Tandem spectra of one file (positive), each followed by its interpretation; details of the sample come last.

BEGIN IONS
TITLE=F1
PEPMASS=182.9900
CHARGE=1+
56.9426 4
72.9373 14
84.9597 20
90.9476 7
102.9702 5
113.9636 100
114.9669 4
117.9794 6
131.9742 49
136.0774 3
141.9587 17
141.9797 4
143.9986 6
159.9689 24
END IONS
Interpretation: Reads as inorganic or metal-containing ion. RT = 1.0 min

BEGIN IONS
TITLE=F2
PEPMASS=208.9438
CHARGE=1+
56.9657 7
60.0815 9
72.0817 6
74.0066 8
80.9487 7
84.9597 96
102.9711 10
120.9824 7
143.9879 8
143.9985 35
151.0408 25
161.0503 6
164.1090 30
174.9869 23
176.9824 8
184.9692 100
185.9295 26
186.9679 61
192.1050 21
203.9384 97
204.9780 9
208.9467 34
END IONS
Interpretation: Reads as inorganic or metal-containing ion. RT = 1.0 min

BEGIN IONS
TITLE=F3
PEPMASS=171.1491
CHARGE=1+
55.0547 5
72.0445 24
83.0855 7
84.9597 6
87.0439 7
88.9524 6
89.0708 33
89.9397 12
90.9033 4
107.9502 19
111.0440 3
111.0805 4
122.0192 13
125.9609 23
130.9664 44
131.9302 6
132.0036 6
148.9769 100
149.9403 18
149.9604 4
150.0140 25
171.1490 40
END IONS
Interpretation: Ion formula probably C9H19N2O+. A better scan would help confirm this. Some main peaks are unassigned, so the spectrum may be mixed. RT = 1.0 min

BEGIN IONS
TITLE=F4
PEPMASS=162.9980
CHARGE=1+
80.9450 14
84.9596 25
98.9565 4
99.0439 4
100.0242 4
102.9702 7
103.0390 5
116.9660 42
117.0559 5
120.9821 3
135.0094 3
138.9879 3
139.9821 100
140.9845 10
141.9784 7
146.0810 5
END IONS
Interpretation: Reads as inorganic or metal-containing ion. A better scan would help confirm this. RT = 1.0 min

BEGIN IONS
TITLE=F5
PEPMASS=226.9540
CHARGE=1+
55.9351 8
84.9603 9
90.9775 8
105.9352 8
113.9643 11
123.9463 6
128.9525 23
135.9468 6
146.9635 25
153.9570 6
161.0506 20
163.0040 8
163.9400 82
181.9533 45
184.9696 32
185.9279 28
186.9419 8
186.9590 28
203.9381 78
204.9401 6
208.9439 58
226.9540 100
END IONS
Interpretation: Reads as inorganic or metal-containing ion. RT = 1.0 min

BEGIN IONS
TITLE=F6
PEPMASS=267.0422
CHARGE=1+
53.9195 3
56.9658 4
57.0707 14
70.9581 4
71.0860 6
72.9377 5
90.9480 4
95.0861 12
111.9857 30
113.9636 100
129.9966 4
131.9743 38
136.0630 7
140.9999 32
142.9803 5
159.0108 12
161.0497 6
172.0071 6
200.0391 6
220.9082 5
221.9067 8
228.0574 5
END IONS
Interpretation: Likely iron adduct ion: FeC10H15N2O3+. RT = 1.0 min

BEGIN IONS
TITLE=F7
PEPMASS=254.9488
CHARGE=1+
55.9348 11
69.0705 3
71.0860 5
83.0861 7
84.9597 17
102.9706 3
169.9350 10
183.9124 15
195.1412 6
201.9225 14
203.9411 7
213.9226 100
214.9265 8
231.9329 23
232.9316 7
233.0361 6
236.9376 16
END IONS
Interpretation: Reads as inorganic or metal-containing ion. RT = 1.0 min

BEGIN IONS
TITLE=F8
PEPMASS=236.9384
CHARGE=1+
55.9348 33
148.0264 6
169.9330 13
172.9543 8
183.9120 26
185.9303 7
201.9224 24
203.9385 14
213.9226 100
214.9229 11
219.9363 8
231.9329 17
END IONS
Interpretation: Reads as inorganic or metal-containing ion. RT = 1.1 min

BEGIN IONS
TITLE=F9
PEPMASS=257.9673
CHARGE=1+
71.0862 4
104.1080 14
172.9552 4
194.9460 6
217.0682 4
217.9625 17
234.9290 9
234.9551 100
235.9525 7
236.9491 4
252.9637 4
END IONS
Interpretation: Reads as inorganic or metal-containing ion. RT = 1.1 min

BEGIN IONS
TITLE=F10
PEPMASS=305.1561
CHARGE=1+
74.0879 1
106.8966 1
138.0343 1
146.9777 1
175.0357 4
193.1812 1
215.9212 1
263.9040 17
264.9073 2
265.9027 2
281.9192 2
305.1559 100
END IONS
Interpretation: The ion is C12H26NaO7+. Another ion of the same compound would help confirm this. RT = 1.1 min

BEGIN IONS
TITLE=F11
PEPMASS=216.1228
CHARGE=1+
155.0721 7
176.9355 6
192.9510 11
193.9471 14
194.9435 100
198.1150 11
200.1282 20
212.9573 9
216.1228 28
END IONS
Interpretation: The ion is C10H18NO4+. A better scan would help confirm this. Some main peaks are unassigned, so the spectrum may be mixed. RT = 1.1 min

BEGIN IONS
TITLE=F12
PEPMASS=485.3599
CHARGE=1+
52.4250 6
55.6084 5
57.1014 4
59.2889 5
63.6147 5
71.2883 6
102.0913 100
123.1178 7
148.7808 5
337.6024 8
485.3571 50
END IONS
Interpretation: Ion formula probably C26H49N2O6+. RT = 1.1 min.
Possible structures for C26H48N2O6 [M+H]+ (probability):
CC1(C)CC(C(CC(=O)O)(C(=O)O)C2CC(C)(C)N(CCO)C(C)(C)C2)CC(C)(C)N1CCO: 6%
CC1(C)CC(OC(=O)CCC(=O)OC2CC(C)(C)N(CCO)C(C)(C)C2)CC(C)(C)N1CCO: 6%
CC(O)N1C(C)(C)CC(OC(=O)CCC(=O)OC2CC(C)(C)N(C(C)O)C(C)(C)C2)CC1(C)C: 4%
CC(O)N1C(C)(C)CC(C(CC(=O)O)(C(=O)O)C2CC(C)(C)N(C(C)O)C(C)(C)C2)CC1(C)C: 3%
other: 81%
Peaks:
m/z 485.3571 precursor
m/z 102.0913 C5H12NO+

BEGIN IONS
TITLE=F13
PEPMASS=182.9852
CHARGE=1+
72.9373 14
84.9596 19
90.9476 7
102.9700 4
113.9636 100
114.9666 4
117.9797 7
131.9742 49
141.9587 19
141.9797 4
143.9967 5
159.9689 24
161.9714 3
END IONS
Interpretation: Reads as inorganic or metal-containing ion. RT = 1.1 min

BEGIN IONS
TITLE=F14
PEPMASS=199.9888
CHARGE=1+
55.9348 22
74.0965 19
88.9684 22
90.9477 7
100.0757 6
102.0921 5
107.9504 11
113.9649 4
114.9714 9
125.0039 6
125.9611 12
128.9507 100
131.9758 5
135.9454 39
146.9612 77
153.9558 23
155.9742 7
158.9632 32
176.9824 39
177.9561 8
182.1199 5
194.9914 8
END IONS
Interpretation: Reads as inorganic or metal-containing ion. RT = 1.2 min

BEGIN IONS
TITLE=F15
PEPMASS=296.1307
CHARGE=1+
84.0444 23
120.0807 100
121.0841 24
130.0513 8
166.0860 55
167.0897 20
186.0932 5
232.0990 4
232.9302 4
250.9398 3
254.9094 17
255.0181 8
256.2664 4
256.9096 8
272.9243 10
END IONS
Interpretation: Candidate ion formulas, none certain: C15H22NO3S+, score 0.20. Low-mass fragments fit 120.0807 C8H10N+, 84.0444 C4H6NO+. Often a marker: 120.0807 (phenylalanine immonium), 84.0444 (glutamate or glutamine fragment); isomers are possible. RT = 1.2 min

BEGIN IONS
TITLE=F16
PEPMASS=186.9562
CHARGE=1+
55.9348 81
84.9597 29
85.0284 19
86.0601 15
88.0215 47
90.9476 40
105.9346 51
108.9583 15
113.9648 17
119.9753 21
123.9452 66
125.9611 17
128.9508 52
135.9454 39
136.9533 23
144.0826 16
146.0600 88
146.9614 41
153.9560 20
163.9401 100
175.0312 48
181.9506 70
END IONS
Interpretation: Reads as inorganic or metal-containing ion. RT = 1.2 min

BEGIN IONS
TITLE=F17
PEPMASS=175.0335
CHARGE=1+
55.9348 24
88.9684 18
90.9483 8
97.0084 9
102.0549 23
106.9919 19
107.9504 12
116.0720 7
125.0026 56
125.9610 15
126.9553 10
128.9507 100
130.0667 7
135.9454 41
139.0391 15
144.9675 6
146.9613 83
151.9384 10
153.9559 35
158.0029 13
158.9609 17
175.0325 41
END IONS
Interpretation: Unassigned. RT = 1.3 min

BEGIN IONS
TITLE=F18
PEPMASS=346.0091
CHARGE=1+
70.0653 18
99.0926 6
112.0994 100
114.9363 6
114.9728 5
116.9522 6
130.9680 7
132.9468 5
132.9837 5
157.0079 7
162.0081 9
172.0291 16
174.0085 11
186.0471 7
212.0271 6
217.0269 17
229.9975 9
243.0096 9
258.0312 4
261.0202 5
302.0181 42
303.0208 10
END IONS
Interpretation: Precursor loses CO2 to 302.0181. Low-mass fragments fit 99.0926 C5H11N2+, 70.0653 C4H8N+. Often a marker: 70.0653 (proline immonium); isomers are possible. RT = 1.3 min

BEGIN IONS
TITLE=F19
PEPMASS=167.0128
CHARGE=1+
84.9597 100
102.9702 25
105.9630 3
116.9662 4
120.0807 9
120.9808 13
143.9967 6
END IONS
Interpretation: Reads as inorganic or metal-containing ion. RT = 1.3 min

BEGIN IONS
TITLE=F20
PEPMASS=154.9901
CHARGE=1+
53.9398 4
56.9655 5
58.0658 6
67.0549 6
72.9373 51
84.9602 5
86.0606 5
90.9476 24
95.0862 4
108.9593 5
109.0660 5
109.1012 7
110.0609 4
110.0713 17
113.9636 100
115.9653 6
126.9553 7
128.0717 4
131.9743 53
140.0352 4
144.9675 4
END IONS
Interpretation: Reads as inorganic or metal-containing ion. RT = 1.3 min

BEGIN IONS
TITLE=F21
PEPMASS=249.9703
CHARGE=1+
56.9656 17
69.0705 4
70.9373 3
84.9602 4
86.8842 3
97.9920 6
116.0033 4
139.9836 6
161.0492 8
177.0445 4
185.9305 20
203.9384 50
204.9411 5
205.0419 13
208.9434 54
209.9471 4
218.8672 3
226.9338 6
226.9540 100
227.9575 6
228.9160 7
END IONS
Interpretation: Reads as inorganic or metal-containing ion. RT = 1.3 min

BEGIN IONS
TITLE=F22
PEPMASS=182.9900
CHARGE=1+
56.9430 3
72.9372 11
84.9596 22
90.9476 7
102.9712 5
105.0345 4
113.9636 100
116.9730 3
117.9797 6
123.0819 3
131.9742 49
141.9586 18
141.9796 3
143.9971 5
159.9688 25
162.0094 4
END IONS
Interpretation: Reads as inorganic or metal-containing ion. RT = 1.3 min

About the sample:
Organism: Homo sapiens
Instrument: Q Exactive
Preparation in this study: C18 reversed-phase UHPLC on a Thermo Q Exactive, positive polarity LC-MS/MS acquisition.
Method: C18 RP-UHPLC, positive mode, Q Exactive
Material: blood plasma
Study: ONR HumanStudy
